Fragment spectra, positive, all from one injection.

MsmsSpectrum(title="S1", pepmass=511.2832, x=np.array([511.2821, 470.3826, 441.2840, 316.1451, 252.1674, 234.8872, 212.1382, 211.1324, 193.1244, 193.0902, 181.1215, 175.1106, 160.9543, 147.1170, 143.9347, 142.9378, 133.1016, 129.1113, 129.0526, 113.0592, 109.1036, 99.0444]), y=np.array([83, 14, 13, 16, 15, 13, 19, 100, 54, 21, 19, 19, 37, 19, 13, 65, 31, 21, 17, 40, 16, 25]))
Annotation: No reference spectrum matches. No confident formula. Fragments with one fitting formula: 147.1170 C11H15+, 133.1016 C10H13+, 99.0444 C5H7O2+. Elutes at 9.2 min.

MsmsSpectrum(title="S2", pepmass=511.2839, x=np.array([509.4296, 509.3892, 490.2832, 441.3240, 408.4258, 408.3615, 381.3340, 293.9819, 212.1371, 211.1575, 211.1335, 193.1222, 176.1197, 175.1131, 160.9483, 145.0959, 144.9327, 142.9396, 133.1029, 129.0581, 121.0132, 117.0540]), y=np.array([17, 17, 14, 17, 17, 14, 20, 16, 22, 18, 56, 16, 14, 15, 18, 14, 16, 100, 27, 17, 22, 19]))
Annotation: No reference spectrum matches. No confident formula. Fragments with one fitting formula: 117.0540 C5H9O3+. Elutes at 9.2 min.

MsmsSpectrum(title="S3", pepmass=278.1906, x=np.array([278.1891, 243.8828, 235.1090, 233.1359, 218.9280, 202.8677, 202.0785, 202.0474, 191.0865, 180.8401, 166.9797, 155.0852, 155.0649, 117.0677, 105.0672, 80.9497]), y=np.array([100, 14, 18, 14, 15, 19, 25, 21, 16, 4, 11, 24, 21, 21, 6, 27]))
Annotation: Composition C20H24N+; not identified further. A better scan would help confirm this. Much of the strong signal is not assigned to this ion. Elutes at 9.3 min.

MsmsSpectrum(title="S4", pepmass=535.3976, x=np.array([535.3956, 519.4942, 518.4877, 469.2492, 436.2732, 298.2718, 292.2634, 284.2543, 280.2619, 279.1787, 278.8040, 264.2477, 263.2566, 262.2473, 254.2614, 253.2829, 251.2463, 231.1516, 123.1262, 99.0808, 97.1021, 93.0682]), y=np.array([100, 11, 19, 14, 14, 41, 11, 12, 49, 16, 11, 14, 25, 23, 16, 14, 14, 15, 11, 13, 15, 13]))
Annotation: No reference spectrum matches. No confident formula. Fragments with one fitting formula: 99.0808 C6H11O+. Elutes at 9.3 min.

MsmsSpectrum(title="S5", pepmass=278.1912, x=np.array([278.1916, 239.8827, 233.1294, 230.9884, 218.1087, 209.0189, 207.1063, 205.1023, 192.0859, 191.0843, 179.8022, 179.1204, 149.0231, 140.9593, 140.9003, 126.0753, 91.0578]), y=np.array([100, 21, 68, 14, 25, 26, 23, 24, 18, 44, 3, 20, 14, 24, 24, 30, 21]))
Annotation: Composition C20H24N+; not identified further. A better scan would help confirm this. Much of the strong signal is not assigned to this ion. Elutes at 9.3 min.

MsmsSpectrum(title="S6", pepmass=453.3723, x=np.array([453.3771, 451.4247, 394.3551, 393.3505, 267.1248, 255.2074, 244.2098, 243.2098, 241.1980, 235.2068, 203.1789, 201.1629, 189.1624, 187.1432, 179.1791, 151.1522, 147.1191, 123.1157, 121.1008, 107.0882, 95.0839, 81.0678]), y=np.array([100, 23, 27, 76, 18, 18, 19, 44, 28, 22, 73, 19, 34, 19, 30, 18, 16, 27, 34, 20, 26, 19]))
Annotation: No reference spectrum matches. Candidate ion formulas, none certain: C31H49O2+, score 0.35. Mass differences fit C2H4O2 to 393.3505. Fragments with one fitting formula: 121.1008 C9H13+. Elutes at 9.3 min.

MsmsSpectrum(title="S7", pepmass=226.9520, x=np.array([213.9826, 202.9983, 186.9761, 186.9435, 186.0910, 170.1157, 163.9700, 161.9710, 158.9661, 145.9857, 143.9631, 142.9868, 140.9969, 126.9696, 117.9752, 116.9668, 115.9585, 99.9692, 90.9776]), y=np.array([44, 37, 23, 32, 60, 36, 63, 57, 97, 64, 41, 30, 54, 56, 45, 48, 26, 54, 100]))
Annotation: Reads as inorganic or metal-containing ion. Elutes at 9.4 min.

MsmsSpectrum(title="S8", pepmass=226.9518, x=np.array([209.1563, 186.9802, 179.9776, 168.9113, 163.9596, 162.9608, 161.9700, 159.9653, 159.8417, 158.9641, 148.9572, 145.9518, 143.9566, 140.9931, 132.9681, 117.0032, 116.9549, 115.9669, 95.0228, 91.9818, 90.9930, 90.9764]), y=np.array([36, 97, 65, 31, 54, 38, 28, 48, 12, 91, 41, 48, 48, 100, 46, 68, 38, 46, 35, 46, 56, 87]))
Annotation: Reads as inorganic or metal-containing ion. Elutes at 9.4 min.

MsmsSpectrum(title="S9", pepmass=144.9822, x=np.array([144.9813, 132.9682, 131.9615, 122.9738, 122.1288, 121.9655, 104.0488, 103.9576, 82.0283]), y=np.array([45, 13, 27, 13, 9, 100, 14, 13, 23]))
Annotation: Reads as iron adduct ion (FeC3H7NO2+). A better scan would help confirm this. Elutes at 9.5 min.

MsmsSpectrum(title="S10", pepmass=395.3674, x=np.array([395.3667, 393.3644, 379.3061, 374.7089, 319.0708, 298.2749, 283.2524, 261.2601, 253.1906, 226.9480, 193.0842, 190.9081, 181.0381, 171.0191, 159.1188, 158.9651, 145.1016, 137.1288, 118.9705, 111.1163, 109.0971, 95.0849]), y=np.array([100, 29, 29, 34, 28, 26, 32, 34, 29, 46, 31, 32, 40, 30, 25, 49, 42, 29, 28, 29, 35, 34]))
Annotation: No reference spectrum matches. No confident formula. Fragments with one fitting formula: 145.1016 C11H13+, 111.1163 C8H15+, 95.0849 C7H11+. Elutes at 9.5 min.

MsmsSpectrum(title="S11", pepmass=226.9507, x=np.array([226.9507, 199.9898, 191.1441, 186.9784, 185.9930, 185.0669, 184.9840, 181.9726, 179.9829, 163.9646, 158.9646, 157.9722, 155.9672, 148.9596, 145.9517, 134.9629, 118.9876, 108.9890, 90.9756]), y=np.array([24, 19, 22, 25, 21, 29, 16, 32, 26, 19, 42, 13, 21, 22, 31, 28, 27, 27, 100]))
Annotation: Reads as inorganic or metal-containing ion. Elutes at 9.6 min.

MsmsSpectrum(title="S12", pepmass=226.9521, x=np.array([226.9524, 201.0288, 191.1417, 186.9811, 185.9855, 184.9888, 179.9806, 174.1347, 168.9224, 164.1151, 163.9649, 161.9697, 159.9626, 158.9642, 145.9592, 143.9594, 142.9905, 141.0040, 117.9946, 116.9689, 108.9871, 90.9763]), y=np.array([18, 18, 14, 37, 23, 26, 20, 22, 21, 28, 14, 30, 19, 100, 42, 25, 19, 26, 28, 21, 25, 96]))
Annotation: Reads as inorganic or metal-containing ion. Elutes at 9.7 min.

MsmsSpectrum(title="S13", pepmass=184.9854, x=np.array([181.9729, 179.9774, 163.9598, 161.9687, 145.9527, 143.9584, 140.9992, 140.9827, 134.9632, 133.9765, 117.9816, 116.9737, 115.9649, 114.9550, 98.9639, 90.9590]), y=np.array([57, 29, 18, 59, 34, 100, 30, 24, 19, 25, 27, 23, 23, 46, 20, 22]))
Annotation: Reads as inorganic or metal-containing ion. Elutes at 9.7 min.

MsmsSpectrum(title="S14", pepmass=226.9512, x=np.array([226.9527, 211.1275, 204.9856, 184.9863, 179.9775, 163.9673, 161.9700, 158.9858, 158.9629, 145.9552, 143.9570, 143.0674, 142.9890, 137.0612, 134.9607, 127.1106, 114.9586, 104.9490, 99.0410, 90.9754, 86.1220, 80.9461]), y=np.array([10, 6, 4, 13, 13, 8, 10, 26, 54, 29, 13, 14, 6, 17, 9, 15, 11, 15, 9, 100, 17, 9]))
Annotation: Reads as inorganic or metal-containing ion. Elutes at 9.8 min.

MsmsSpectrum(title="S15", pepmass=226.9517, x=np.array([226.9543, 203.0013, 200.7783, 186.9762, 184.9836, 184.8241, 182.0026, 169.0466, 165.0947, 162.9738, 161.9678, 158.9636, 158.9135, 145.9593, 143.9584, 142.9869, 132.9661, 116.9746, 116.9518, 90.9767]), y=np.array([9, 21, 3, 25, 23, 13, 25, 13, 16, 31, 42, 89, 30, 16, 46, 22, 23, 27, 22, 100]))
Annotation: Reads as inorganic or metal-containing ion. Elutes at 9.8 min.

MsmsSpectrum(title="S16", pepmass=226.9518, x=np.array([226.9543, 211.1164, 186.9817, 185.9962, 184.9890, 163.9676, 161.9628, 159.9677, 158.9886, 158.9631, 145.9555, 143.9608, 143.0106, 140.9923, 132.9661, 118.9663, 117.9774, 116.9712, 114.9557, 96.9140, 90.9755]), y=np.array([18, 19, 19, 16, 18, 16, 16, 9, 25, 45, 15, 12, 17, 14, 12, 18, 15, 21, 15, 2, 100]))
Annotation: Reads as inorganic or metal-containing ion. Elutes at 9.9 min.

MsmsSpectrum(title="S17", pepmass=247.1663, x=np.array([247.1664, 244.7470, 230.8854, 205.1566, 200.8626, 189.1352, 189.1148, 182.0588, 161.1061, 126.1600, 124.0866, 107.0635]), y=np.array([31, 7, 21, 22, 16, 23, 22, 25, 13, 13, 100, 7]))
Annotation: Ion formula probably C11H23N2O4+. Much of the strong signal is not assigned to this ion. Elutes at 9.9 min.

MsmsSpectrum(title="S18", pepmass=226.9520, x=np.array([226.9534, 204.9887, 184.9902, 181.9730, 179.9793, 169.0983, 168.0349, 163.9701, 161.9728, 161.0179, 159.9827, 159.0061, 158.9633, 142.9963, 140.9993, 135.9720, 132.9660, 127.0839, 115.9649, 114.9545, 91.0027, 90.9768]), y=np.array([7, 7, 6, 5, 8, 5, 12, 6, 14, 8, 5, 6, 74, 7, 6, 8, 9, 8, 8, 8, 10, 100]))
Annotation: Reads as inorganic or metal-containing ion. Elutes at 9.9 min.

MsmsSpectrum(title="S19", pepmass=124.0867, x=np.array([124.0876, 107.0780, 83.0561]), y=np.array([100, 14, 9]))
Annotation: Ion formula probably C6H10N3+. Possibly formed in the source. Elutes at 9.9 min.

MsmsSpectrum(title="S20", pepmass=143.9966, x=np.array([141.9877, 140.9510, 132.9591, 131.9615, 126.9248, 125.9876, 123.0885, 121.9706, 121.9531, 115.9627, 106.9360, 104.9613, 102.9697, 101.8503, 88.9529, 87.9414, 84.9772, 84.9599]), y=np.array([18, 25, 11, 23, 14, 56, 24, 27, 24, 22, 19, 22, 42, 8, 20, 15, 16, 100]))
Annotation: Reads as inorganic or metal-containing ion. Elutes at 10.0 min.

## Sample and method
Species: Homo sapiens
Acquired on: maXis
Study design: Skin swabs from a single volunteer were collected at psoriasis lesions and at nearby healthy skin to compare skin metabolites. The design is a pilot observational comparison of lesional versus healthy skin, with blanks and empty swabs.
Material: skin swab
Method: C18 reverse phase, ESI positive, maXis
Extract: ethanol-water (1:1)
Clinical group: psoriasis
Dataset: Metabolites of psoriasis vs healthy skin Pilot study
